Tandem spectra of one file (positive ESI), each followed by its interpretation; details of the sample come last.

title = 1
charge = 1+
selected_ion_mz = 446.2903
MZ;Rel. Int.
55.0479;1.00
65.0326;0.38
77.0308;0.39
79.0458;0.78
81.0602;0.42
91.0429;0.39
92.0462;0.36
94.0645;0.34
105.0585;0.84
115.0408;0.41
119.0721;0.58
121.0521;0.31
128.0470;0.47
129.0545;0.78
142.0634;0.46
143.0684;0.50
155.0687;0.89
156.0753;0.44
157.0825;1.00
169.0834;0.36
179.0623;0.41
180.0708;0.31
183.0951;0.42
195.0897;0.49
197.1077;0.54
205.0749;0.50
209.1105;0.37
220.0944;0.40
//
Ion formula probably C26H40NO5+. This scan alone may not settle the call. Eluted at 1.6 min.
Peaks:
  94.0645: C6H8N+
  129.0545: C6H9O3+
  142.0634: C10H8N+
  143.0684: C7H11O3+
  155.0687: C8H11O3+
  220.0944: C12H14NO3+

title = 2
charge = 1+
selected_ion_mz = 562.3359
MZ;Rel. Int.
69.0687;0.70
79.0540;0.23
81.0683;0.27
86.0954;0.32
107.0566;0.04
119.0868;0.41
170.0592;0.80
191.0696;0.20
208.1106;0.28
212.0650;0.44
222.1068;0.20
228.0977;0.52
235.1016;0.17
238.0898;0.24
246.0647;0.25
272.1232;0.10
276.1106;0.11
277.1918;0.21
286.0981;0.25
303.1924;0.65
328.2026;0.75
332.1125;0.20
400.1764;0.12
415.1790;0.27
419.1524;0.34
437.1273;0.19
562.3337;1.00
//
By mass alone: 86.0954 C5H12N+, 69.0687 C5H9+. Commonly read as 86.0954 (leucine or isoleucine immonium), though other structures fit. Eluted at 1.6 min.

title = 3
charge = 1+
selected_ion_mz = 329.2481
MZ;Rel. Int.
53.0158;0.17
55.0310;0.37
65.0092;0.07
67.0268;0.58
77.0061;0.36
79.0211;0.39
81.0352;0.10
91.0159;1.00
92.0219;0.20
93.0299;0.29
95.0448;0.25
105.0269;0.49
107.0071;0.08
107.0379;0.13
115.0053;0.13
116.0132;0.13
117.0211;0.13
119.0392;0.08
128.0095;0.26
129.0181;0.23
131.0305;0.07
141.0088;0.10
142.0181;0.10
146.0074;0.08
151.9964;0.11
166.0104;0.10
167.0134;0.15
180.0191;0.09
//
The ion is C22H33O2+. This scan alone may not settle the call. Some main peaks are unassigned, so the spectrum may be mixed. Eluted at 1.6 min.

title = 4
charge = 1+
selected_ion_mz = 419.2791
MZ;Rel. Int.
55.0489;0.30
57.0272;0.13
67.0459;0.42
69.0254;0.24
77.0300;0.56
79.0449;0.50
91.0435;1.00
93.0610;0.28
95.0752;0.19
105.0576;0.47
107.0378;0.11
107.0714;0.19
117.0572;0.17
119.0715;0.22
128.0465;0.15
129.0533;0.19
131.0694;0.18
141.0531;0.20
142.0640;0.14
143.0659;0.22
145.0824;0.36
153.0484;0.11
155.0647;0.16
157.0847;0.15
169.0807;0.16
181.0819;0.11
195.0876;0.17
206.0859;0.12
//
The ion is C25H39O5+. This scan alone may not settle the call. Some main peaks are unassigned, so the spectrum may be mixed. Eluted at 1.7 min.

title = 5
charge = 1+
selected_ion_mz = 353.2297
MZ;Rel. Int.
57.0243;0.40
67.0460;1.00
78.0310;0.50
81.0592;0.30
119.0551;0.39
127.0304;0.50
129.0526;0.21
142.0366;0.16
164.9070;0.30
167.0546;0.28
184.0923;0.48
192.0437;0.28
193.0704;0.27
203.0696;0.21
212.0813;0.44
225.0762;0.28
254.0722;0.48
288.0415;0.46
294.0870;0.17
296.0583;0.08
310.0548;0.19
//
Ion formula probably C20H33O5+. This scan alone may not settle the call. Some main peaks are unassigned, so the spectrum may be mixed. Eluted at 1.7 min.

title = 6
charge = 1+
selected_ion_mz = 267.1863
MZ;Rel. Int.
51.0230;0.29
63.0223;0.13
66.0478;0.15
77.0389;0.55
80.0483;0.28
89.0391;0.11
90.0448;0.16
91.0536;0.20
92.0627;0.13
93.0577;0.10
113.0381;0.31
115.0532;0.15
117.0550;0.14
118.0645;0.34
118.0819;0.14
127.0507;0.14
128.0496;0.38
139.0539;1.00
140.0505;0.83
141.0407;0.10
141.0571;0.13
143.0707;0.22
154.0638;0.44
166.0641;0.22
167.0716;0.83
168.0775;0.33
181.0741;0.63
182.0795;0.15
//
Likely calcium adduct ion: CaC14H29NO+. Eluted at 1.7 min.

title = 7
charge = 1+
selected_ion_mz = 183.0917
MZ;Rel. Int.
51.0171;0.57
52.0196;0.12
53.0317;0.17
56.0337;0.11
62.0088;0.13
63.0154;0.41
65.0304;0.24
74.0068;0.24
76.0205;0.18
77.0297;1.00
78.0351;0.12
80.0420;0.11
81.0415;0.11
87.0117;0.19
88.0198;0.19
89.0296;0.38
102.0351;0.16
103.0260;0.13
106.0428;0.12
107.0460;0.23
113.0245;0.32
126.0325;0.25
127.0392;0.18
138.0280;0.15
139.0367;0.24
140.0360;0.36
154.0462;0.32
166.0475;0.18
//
The ion is C12H11N2+. This scan alone may not settle the call. Some main peaks are unassigned, so the spectrum may be mixed. Eluted at 1.7 min.

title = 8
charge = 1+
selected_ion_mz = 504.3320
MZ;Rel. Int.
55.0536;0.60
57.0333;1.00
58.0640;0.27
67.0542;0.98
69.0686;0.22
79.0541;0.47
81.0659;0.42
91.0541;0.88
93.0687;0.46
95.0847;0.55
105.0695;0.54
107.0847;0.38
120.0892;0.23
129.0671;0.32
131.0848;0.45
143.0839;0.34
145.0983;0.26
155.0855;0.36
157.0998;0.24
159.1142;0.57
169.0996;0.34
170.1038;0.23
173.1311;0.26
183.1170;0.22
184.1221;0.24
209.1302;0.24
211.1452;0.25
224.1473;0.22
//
Ion formula probably C29H46NO6+. Eluted at 1.7 min.
Peaks:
  55.0536: C4H7+
  57.0333: C3H5O+
  58.0640: C3H8N+
  67.0542: C5H7+
  69.0686: C5H9+
  79.0541: C6H7+
  91.0541: C7H7+
  93.0687: C7H9+
  95.0847: C7H11+
  105.0695: C8H9+
  107.0847: C8H11+
  131.0848: C10H11+
  143.0839: C11H11+
  155.0855: C12H11+
  157.0998: C12H13+
  169.0996: C13H13+
  173.1311: C13H17+
  183.1170: C14H15+
  209.1302: C16H17+
  224.1473: C9H22NO5+

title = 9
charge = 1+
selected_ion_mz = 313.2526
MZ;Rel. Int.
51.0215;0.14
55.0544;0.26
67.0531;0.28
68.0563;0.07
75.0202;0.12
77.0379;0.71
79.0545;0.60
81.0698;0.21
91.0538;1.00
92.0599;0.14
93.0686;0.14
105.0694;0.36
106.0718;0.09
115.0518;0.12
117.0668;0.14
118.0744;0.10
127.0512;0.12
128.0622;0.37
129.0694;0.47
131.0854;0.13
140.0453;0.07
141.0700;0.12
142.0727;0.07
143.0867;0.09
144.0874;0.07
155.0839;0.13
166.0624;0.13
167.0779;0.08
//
Likely formula C22H32O ([M+H]+, ion C22H33O+). Eluted at 1.7 min.
Peaks:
  51.0215: C4H3+
  55.0544: C4H7+
  67.0531: C5H7+
  77.0379: C6H5+
  79.0545: C6H7+
  81.0698: C6H9+
  91.0538: C7H7+
  93.0686: C7H9+
  105.0694: C8H9+
  129.0694: C10H9+
  131.0854: C10H11+
  141.0700: C11H9+
  143.0867: C11H11+
  155.0839: C12H11+

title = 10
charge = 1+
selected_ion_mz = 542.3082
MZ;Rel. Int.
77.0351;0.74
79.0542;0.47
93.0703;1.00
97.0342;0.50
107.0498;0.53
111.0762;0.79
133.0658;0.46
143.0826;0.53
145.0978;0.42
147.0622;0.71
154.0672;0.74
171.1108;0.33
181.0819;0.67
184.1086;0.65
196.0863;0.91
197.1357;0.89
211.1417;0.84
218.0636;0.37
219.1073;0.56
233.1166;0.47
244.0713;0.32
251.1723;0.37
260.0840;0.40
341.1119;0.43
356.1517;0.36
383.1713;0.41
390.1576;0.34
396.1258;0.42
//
Likely formula C29H45NO7 ([M+Na]+, ion C29H45NNaO7+). This ion alone may not settle the call. Eluted at 1.8 min.
Peaks:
  79.0542: C6H7+
  93.0703: C7H9+
  107.0498: C7H7O+
  111.0762: C5H12NaO+
  133.0658: C9H9O+
  181.0819: C8H14NaO3+
  184.1086: C11H15NNa+
  233.1166: C14H17O3+

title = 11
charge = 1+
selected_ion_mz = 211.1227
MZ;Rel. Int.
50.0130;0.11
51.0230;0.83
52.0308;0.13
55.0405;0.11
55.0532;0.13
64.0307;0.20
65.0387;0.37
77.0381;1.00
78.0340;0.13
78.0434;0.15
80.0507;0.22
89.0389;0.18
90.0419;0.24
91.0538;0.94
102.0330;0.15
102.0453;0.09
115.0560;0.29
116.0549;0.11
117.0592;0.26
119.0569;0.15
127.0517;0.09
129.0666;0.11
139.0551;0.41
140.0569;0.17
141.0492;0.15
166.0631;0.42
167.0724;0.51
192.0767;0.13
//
Likely formula C14H14N2 ([M+H]+, ion C14H15N2+). Eluted at 1.8 min.
Candidates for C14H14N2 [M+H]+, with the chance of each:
  N,N-diphenylaziridin-1-amine, c1ccc(N(c2ccccc2)N2CC2)cc1: 7%
  2-ethenyl-1,1-diphenylhydrazine, C=CNN(c1ccccc1)c1ccccc1: 5%
  something else: 88%
Peaks:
  51.0230: C4H3+
  55.0532: C4H7+
  65.0387: C5H5+
  77.0381: C6H5+
  78.0340: C5H4N+
  80.0507: C5H6N+
  89.0389: C7H5+
  91.0538: C7H7+
  102.0330: C7H4N+
  139.0551: C11H7+ (loss of C3H8N2)
  166.0631: C12H8N+ (loss of C2H7N)

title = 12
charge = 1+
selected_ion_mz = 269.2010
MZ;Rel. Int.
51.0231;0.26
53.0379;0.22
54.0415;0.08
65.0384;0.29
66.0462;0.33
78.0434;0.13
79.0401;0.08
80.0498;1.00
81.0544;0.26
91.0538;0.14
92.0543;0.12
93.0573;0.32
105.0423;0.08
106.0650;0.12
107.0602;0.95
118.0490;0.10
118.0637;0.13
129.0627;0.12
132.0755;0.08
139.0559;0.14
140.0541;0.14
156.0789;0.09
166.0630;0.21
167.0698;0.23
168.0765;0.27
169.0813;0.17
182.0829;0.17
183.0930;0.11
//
[M+H]+ of C18H24N2, probably 6PPD, CC(C)CC(C)Nc1ccc(Nc2ccccc2)cc1. Likely class: Organonitrogen compounds. Eluted at 1.8 min.
Candidates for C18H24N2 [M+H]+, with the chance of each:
  6PPD, CC(C)CC(C)Nc1ccc(Nc2ccccc2)cc1: 86%
  4-N-hexan-2-yl-1-N-phenylbenzene-1,4-diamine, CCCCC(C)Nc1ccc(Nc2ccccc2)cc1: 4%
  something else: 10%
Peaks:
  51.0231: C4H3+
  53.0379: C4H5+
  65.0384: C5H5+
  80.0498: C5H6N+
  91.0538: C7H7+
  106.0650: C7H8N+
  107.0602: C6H7N2+
  118.0637: C8H8N+
  156.0789: C11H10N+

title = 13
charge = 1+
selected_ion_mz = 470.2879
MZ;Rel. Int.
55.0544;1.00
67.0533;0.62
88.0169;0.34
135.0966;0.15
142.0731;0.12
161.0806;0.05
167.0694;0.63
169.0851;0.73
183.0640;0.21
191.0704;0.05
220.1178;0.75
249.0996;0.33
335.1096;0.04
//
Tentative formulas, best first: C28H40NO5+ (87% of fragment height). Top candidate: [M+H]+ of C28H39NO5. If C28H40NO5+: peaks explained: 220.1178 C9H18NO5+, 191.0704 C11H11O3+, 183.0640 C9H11O4+, 169.0851 C9H13O3+, 167.0694 C9H11O3+, 161.0806 C7H13O4+, 67.0533 C5H7+, 55.0544 C4H7+. Eluted at 1.8 min.

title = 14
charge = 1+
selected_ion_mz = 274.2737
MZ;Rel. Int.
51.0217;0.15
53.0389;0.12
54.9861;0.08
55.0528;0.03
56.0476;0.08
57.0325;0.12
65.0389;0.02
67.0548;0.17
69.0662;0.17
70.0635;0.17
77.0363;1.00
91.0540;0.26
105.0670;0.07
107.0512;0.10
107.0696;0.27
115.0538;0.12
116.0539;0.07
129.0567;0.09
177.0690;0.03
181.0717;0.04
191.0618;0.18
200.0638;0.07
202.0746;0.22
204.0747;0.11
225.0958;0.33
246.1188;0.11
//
The ion is C16H36NO2+. This scan alone may not settle the call. Some main peaks are unassigned, so the spectrum may be mixed. Eluted at 1.9 min.

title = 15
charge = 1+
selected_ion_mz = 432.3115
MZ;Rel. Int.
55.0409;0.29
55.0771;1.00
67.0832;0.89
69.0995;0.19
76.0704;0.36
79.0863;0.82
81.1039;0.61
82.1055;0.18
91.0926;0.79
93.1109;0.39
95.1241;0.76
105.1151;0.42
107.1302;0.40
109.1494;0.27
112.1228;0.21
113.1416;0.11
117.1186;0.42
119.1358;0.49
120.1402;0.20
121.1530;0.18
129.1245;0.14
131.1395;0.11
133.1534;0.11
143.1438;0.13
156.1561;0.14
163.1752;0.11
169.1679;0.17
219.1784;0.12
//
Ion formula probably C26H42NO4+. This scan alone may not settle the call. Some main peaks are unassigned, so the spectrum may be mixed. Eluted at 1.9 min.

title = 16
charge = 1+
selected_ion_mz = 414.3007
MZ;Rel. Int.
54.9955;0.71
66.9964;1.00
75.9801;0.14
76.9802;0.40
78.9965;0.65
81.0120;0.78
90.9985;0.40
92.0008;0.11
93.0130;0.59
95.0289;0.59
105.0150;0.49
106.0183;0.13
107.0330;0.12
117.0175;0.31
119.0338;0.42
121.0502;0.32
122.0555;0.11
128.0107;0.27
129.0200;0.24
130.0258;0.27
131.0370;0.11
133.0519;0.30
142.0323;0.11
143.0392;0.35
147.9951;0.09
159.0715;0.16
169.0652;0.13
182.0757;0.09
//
Ion formula probably C26H40NO3+. This scan alone may not settle the call. Some main peaks are unassigned, so the spectrum may be mixed. Eluted at 1.9 min.

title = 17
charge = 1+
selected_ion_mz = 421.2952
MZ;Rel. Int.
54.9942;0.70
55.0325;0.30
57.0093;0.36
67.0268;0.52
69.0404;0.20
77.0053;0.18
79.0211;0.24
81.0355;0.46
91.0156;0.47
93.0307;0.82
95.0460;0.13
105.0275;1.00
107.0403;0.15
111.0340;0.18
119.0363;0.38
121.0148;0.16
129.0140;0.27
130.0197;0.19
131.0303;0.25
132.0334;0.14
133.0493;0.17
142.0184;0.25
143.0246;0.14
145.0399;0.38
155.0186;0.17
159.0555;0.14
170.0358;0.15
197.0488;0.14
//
Ion formula probably C25H41O5+. This scan alone may not settle the call. Some main peaks are unassigned, so the spectrum may be mixed. Eluted at 2.0 min.

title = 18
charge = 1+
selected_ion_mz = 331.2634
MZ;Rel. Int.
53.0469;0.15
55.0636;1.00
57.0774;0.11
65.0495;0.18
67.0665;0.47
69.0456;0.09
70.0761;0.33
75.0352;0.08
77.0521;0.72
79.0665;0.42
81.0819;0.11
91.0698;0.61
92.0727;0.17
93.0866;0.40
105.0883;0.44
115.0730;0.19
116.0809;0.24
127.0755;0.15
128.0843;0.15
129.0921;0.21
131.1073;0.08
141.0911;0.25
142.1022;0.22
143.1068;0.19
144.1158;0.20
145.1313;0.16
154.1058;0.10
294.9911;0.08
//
Ion formula probably C22H35O2+. This scan alone may not settle the call. Some main peaks are unassigned, so the spectrum may be mixed. Eluted at 2.0 min.

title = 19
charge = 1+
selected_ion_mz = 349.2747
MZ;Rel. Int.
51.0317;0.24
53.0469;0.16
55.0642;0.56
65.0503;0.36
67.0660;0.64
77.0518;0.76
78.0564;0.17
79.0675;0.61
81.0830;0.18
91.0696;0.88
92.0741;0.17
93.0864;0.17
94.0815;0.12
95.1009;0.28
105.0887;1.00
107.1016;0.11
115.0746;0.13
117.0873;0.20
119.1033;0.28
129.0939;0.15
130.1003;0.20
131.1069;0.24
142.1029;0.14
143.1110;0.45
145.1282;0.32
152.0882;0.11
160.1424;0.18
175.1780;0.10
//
By mass alone: 160.1424 C7H18N3O+. Eluted at 2.0 min.

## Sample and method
Sample origin: Antarctic bacteria
Instrument: Agilent QTOF
Medium: CGA
Treatment: lipopolysaccharide (LPS)
Dataset: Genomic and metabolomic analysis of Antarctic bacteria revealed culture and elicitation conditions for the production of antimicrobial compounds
